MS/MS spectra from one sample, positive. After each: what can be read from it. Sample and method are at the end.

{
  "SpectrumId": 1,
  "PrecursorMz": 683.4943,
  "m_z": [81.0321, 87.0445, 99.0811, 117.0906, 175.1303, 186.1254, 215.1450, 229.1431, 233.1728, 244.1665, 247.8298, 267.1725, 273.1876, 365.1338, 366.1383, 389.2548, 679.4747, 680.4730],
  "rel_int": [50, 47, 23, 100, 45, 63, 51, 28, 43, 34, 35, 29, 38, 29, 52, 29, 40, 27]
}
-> By mass alone: 99.0811 C6H11O+, 87.0445 C4H7O2+. Formula: undetermined. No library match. Eluted at 613 s.

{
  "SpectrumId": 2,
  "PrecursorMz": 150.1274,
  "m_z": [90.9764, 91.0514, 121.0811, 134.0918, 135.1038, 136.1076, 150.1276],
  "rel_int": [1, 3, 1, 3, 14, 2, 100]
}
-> The ion is C10H16N+. A better scan would help confirm this. Eluted at 621 s.
Peaks: m/z 150.1276 C10H16N+ (precursor); m/z 135.1038 C9H13N+•

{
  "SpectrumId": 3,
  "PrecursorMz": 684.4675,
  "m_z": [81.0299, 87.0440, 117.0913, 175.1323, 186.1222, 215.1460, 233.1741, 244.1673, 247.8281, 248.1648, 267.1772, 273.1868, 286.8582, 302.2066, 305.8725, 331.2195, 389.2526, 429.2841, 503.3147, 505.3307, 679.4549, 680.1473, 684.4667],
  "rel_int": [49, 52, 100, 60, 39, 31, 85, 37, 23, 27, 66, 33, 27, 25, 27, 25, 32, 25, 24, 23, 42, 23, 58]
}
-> By mass alone: 117.0913 C6H13O2+, 87.0440 C4H7O2+. Formula: undetermined. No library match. Eluted at 612 s.

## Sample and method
MS platform: maXis
Run type: blank
Title: Danone fermentation study
